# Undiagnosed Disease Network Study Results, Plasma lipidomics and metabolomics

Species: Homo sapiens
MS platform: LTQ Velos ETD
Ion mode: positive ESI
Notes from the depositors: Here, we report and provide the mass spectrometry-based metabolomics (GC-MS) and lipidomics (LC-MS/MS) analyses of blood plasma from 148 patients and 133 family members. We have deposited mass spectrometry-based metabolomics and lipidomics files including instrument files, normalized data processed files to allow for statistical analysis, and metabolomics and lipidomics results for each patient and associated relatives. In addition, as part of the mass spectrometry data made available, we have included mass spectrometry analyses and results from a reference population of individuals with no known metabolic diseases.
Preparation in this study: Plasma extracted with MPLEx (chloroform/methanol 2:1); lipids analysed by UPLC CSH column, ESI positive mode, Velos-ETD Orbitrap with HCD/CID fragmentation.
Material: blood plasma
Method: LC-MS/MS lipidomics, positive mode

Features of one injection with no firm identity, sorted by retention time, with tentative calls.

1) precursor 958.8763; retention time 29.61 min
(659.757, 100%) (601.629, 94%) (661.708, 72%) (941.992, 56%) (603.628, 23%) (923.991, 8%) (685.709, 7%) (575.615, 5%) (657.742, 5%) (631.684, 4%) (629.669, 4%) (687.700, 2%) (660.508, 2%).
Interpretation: Ion formula C61H116NO6+; adduct and structure open. This scan alone may not settle the call. Confidence 0.97.
Assigned peaks: 601.629 = C42H81O+

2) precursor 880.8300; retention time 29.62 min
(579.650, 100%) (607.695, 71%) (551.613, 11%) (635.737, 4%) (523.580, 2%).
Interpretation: Ion formula probably C55H110NO6+.

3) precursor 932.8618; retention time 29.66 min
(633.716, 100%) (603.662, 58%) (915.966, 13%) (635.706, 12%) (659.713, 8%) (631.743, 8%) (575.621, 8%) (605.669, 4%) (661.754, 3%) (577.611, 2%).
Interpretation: Ion formula probably C59H114NO6+. Confidence 0.85.
Assigned peaks: 635.706 = C44H91O+

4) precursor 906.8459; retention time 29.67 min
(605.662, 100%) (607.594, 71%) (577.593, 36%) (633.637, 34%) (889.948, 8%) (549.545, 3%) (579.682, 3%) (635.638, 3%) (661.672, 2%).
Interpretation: Ion formula C57H112NO6+; adduct and structure open. This scan alone may not settle the call.

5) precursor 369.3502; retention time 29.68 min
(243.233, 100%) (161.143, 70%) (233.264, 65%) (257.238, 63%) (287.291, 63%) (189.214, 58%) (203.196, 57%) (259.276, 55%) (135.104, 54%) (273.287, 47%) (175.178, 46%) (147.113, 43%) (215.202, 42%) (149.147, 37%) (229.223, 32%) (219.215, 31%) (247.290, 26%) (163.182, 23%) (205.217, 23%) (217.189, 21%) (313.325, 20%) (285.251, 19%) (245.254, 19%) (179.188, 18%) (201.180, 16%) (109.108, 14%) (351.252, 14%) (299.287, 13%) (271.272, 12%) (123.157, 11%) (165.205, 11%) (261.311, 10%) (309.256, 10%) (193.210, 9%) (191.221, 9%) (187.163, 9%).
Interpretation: Ion formula probably C27H45+. This scan alone may not settle the call. Much of the strong signal is not assigned to this ion.

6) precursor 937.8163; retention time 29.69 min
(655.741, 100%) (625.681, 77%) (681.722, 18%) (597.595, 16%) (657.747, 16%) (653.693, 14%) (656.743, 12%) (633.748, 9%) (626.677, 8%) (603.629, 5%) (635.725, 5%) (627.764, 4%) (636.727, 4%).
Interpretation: Ion formula C59H110NaO6+; adduct and structure open. This scan alone may not settle the call.

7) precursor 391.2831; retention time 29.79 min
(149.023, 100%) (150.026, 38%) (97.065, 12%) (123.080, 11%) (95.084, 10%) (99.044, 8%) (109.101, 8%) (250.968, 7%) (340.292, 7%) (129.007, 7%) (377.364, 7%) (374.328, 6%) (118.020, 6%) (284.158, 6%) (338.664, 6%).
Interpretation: C24H39O4+; most likely C24H38O4 as [M+H]+. No structure assigned. Class: Benzene and substituted derivatives. Confidence 0.81.
Assigned peaks: 95.084 = C7H11+; 97.065 = C6H9O+; 99.044 = C5H7O2+; 109.101 = C8H13+; 123.080 = C8H11O+; 149.023 = C8H5O3+
Candidates for C24H38O4 [M+H]+, with the chance of each: Dioctyl Phthalate, CCCCCCCCOC(=O)c1ccccc1C(=O)OCCCCCCCC, p=0.05; Diisooctyl phthalate, CC(C)CCCCCOC(=O)c1ccccc1C(=O)OCCCCCC(C)C, p=0.04; Di-n-2-propylpentylphthalate, CCCC(CCC)COC(=O)c1ccccc1C(=O)OCC(CCC)CCC, p=0.03; other, p=0.88

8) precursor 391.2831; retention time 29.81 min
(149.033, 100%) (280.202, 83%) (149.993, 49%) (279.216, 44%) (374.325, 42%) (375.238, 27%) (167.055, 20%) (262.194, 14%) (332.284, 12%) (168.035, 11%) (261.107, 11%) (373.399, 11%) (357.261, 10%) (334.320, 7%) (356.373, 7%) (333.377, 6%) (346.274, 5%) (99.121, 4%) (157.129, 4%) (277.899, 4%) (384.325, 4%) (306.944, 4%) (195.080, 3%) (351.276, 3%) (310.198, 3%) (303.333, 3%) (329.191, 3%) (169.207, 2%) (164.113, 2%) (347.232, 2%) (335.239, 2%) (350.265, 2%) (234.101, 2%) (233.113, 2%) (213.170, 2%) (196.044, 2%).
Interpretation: Ion formula probably C24H39O4+. This scan alone may not settle the call. Much of the strong signal is not assigned to this ion.

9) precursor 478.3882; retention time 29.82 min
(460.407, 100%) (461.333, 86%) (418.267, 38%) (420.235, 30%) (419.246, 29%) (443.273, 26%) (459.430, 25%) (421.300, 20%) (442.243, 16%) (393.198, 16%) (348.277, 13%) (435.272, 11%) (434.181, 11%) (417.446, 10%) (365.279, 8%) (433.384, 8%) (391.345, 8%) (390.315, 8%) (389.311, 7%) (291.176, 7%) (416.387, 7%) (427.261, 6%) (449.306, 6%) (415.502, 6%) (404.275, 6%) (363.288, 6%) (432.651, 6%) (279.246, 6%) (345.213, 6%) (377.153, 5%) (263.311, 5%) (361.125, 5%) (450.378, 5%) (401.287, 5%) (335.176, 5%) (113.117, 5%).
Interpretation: Ion formula probably C29H52NO4+. This scan alone may not settle the call.

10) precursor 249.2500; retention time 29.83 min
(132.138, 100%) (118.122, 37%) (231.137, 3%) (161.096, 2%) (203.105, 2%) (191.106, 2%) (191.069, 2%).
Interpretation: No annotation.

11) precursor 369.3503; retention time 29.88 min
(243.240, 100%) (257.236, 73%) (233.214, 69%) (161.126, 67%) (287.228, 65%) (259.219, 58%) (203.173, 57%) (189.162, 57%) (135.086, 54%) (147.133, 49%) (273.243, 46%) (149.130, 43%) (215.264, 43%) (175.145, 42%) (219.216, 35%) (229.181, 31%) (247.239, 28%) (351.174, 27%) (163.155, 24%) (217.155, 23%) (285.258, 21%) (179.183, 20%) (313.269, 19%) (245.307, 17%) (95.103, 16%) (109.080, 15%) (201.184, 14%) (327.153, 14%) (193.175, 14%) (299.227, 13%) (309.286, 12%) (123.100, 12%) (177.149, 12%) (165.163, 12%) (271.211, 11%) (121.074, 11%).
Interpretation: Ion formula probably C27H45+. This scan alone may not settle the call. Much of the strong signal is not assigned to this ion.

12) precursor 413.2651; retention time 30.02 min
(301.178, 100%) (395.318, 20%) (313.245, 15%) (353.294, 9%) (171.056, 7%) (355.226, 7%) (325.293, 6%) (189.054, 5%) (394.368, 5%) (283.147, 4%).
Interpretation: Ion formula probably C24H38NaO4+. Confidence 0.69.
Assigned peaks: 189.054 = C11H9O3+; 301.178 = C19H25O3+

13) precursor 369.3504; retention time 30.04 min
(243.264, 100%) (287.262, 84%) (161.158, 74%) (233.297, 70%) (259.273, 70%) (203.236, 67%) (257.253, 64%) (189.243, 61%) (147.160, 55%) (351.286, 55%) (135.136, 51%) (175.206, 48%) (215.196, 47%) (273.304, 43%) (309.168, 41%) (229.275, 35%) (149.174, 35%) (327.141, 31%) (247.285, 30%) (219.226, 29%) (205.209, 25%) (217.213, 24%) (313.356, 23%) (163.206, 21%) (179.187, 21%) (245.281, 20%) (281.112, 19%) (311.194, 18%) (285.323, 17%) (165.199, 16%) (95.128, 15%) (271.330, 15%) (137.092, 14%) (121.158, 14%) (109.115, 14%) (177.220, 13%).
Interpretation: Ion formula C27H45+; adduct and structure open. This scan alone may not settle the call. Much of the strong signal is not assigned to this ion.

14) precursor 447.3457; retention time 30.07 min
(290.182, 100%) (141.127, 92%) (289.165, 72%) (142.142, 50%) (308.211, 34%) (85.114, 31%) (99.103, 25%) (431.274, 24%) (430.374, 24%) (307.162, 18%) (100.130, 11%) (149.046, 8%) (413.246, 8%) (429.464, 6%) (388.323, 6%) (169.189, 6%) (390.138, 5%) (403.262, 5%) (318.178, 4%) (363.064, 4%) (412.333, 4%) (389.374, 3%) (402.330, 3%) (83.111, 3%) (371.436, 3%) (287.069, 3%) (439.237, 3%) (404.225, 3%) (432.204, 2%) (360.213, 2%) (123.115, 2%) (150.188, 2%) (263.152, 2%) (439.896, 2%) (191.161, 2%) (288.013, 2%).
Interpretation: Ion formula probably C28H47O4+. Much of the strong signal is not assigned to this ion.

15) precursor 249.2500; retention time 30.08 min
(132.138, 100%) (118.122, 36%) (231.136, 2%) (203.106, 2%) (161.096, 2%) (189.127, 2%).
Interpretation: Not annotated.

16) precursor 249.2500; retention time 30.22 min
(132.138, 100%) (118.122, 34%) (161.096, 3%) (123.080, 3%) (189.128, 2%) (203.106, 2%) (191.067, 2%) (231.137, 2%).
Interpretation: No confident match or formula.
